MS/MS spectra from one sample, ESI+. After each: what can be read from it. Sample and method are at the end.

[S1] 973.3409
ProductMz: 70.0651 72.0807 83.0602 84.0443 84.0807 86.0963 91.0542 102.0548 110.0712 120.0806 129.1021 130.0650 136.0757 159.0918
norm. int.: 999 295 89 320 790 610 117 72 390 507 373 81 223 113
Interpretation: By mass alone: 159.0918 C10H11N2+, 136.0757 C8H10NO+, 130.0650 C9H8N+, 129.1021 C6H13N2O+, 120.0806 C8H10N+, 110.0712 C5H8N3+, 102.0548 C4H8NO2+, 91.0542 C7H7+, 86.0963 C5H12N+, 84.0807 C5H10N+, 84.0443 C4H6NO+, 83.0602 C4H7N2+, 72.0807 C4H10N+, 70.0651 C4H8N+. Possible markers: 136.0757 (tyrosine immonium), 120.0806 (phenylalanine immonium), 110.0712 (histidine immonium). No formula scored well. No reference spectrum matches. Eluted at 160 s.

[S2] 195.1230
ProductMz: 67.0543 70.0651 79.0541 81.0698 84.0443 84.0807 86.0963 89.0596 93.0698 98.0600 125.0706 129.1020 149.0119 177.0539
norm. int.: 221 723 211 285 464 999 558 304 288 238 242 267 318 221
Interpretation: By mass alone: 129.1020 C6H13N2O+, 125.0706 C6H9N2O+, 98.0600 C5H8NO+, 89.0596 C4H9O2+, 86.0963 C5H12N+, 84.0807 C5H10N+, 84.0443 C4H6NO+, 70.0651 C4H8N+. Possible markers: 89.0596 (polyethylene glycol unit), 86.0963 (leucine or isoleucine immonium), 84.0807 (lysine or pipecolate immonium). Tentative formulas, best first: C9H15N4O+ 0.29. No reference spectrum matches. Eluted at 21 s.

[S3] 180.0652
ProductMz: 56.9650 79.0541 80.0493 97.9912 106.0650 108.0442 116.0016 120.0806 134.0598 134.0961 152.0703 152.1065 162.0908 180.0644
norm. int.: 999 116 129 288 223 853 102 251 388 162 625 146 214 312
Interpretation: Composition C9H10NO3+; not identified further. This ion alone may not settle the call. Confidence 0.94. Eluted at 360 s.
Peaks:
m/z 180.0644 precursor
m/z 152.0703 C8H10NO2+
m/z 134.0598 C8H8NO+
m/z 108.0442 C6H6NO+
m/z 106.0650 C7H8N+
m/z 80.0493 C5H6N+
m/z 79.0541 C6H7+

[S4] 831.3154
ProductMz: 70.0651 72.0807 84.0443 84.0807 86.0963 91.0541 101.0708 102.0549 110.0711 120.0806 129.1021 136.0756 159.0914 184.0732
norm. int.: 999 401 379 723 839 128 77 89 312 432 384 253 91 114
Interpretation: By mass alone: 159.0914 C10H11N2+, 136.0756 C8H10NO+, 129.1021 C6H13N2O+, 120.0806 C8H10N+, 110.0711 C5H8N3+, 102.0549 C4H8NO2+, 101.0708 C4H9N2O+, 91.0541 C7H7+, 86.0963 C5H12N+, 84.0807 C5H10N+, 84.0443 C4H6NO+, 72.0807 C4H10N+, 70.0651 C4H8N+. Possible markers: 136.0756 (tyrosine immonium), 120.0806 (phenylalanine immonium), 110.0711 (histidine immonium). No formula scored well. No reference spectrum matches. Eluted at 156 s.

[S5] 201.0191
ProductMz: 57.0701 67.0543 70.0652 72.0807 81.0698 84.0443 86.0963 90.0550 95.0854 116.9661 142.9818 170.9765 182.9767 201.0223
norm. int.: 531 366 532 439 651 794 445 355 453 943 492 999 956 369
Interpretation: By mass alone: 84.0443 C4H6NO+. Possible markers: 84.0443 (glutamate or glutamine fragment). No formula scored well. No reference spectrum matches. Eluted at 79 s.

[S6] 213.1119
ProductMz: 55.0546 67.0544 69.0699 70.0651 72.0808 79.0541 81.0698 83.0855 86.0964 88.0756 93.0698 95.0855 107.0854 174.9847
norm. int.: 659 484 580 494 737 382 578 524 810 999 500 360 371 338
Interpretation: Mass differences fit C5H8O4 to 81.0698, C6H10O4 to 67.0544. By mass alone: 107.0854 C8H11+, 95.0855 C7H11+, 93.0698 C7H9+, 88.0756 C4H10NO+, 83.0855 C6H11+, 81.0698 C6H9+, 79.0541 C6H7+, 72.0808 C4H10N+, 70.0651 C4H8N+, 69.0699 C5H9+, 67.0544 C5H7+, 55.0546 C4H7+. Possible markers: 70.0651 (proline immonium). No formula scored well. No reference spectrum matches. Eluted at 78 s.

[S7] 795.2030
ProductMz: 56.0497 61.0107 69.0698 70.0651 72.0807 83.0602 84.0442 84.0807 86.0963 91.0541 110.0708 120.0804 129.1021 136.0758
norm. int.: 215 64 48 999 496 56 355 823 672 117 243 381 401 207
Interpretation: By mass alone: 136.0758 C8H10NO+, 129.1021 C6H13N2O+, 120.0804 C8H10N+, 110.0708 C5H8N3+, 91.0541 C7H7+, 86.0963 C5H12N+, 84.0807 C5H10N+, 84.0442 C4H6NO+, 83.0602 C4H7N2+, 72.0807 C4H10N+, 70.0651 C4H8N+, 56.0497 C3H6N+. Possible markers: 136.0758 (tyrosine immonium), 120.0804 (phenylalanine immonium), 110.0708 (histidine immonium). No formula scored well. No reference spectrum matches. Eluted at 359 s.

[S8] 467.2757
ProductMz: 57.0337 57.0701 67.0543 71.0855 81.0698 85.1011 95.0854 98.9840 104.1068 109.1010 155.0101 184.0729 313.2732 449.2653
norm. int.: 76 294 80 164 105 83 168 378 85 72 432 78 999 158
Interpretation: Tentative composition C22H44O8P+. Likely class: Glycerophospholipids. Confidence 0.68. Eluted at 167 s.
Peaks:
m/z 449.2653 C22H42O7P+
m/z 313.2732 C19H37O3+
m/z 155.0101 C3H8O5P+
m/z 109.1010 C8H13+
m/z 98.9840 H4O4P+
m/z 95.0854 C7H11+
m/z 85.1011 C6H13+
m/z 81.0698 C6H9+
m/z 71.0855 C5H11+
m/z 67.0543 C5H7+
m/z 57.0701 C4H9+
m/z 57.0337 C3H5O+

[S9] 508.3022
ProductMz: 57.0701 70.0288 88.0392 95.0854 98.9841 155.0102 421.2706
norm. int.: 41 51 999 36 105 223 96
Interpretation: Tentative composition C24H47NO8P+. Confidence 0.81. Eluted at 347 s.
Peaks:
m/z 421.2706 C21H42O6P+
m/z 155.0102 C3H8O5P+
m/z 98.9841 H4O4P+
m/z 88.0392 C3H6NO2+
m/z 70.0288 C3H4NO+
m/z 57.0701 C4H9+

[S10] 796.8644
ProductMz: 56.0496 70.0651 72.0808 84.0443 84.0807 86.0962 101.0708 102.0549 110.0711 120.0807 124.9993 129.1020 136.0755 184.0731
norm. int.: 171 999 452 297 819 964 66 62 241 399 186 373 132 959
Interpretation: By mass alone: 136.0755 C8H10NO+, 129.1020 C6H13N2O+, 120.0807 C8H10N+, 110.0711 C5H8N3+, 102.0549 C4H8NO2+, 101.0708 C4H9N2O+, 86.0962 C5H12N+, 84.0807 C5H10N+, 84.0443 C4H6NO+, 72.0808 C4H10N+, 70.0651 C4H8N+, 56.0496 C3H6N+. Possible markers: 120.0807 (phenylalanine immonium), 110.0711 (histidine immonium), 84.0807 (lysine or pipecolate immonium). No formula scored well. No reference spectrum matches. Eluted at 353 s.

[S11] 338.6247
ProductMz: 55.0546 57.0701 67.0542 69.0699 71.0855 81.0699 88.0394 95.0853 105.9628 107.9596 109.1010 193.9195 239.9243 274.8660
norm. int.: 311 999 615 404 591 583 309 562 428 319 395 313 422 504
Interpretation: By mass alone: 109.1010 C8H13+, 95.0853 C7H11+, 88.0394 C3H6NO2+, 81.0699 C6H9+, 71.0855 C5H11+, 69.0699 C5H9+, 67.0542 C5H7+, 57.0701 C4H9+, 55.0546 C4H7+. No formula scored well. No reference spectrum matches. Eluted at 345 s.

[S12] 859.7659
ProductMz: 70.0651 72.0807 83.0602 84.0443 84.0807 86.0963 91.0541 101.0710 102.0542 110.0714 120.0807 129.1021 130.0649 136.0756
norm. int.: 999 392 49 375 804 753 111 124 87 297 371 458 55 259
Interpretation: By mass alone: 136.0756 C8H10NO+, 130.0649 C9H8N+, 129.1021 C6H13N2O+, 120.0807 C8H10N+, 110.0714 C5H8N3+, 101.0710 C4H9N2O+, 91.0541 C7H7+, 86.0963 C5H12N+, 84.0807 C5H10N+, 84.0443 C4H6NO+, 72.0807 C4H10N+, 70.0651 C4H8N+. Possible markers: 136.0756 (tyrosine immonium), 120.0807 (phenylalanine immonium), 110.0714 (histidine immonium). No formula scored well. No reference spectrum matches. Eluted at 358 s.

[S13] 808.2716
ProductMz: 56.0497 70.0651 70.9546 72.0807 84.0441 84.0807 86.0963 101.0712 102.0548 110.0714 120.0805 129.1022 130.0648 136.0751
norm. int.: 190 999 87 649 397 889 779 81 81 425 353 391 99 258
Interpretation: By mass alone: 136.0751 C8H10NO+, 130.0648 C9H8N+, 129.1022 C6H13N2O+, 120.0805 C8H10N+, 110.0714 C5H8N3+, 102.0548 C4H8NO2+, 101.0712 C4H9N2O+, 86.0963 C5H12N+, 84.0807 C5H10N+, 84.0441 C4H6NO+, 72.0807 C4H10N+, 70.0651 C4H8N+, 56.0497 C3H6N+. Possible markers: 136.0751 (tyrosine immonium), 120.0805 (phenylalanine immonium), 110.0714 (histidine immonium). No formula scored well. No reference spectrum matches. Eluted at 362 s.

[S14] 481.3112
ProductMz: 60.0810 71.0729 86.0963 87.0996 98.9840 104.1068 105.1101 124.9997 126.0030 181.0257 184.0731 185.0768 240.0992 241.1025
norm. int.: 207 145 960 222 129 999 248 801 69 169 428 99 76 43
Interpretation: Likely the lipid LPE 18:1 (C23H46NO7P, [M+H]+). What was isolated is the M+1 isotope of that ion. Confidence 0.71. Eluted at 178 s.

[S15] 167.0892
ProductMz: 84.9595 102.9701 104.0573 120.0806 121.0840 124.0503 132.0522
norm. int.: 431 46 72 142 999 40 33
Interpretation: Composition C9H12NO2+; not identified further. What was isolated is the M+1 isotope of that ion. Eluted at 41 s.

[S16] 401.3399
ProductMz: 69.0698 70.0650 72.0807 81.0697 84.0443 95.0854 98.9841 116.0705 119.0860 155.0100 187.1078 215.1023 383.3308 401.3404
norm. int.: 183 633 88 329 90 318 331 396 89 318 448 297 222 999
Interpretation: By mass alone: 116.0705 C5H10NO2+, 95.0854 C7H11+, 84.0443 C4H6NO+, 81.0697 C6H9+, 72.0807 C4H10N+, 70.0650 C4H8N+, 69.0698 C5H9+. Possible markers: 70.0650 (proline immonium). No formula scored well. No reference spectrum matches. Eluted at 86 s.

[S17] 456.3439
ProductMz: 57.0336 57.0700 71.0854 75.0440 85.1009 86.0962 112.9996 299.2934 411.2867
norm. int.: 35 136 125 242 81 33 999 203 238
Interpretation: Ion C22H51NO6P+, likely [M+NH4]+ of C22H47O6P; structure open. Confidence 0.80. Eluted at 232 s.
Peaks:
m/z 411.2867 C20H44O6P+
m/z 299.2934 C19H39O2+
m/z 112.9996 CH6O4P+
m/z 85.1009 C6H13+
m/z 75.0440 C3H7O2+
m/z 71.0854 C5H11+
m/z 57.0700 C4H9+
Candidates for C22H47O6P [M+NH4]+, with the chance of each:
mLPA(O-18:0), CCCCCCCCCCCCCCCCCCOCC(O)COP(=O)(O)OC: 20%
CCCCCCCCCCCCCCCCOCC(O)COP(=O)(OC)OCC (in silico): 9%
CCCCCCCCCCCCCCCCOCC(COP(=O)(O)OC)OCC (in silico): 4%
other: 67%

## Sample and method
Sample origin: Mus musculus
MS platform: Q Exactive
Health: uninfected
Method: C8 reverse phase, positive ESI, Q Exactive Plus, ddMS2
Time: 12 days
Stomach position: left
Material: stomach tissue
Dataset: Mice GIMap Stomach Positive
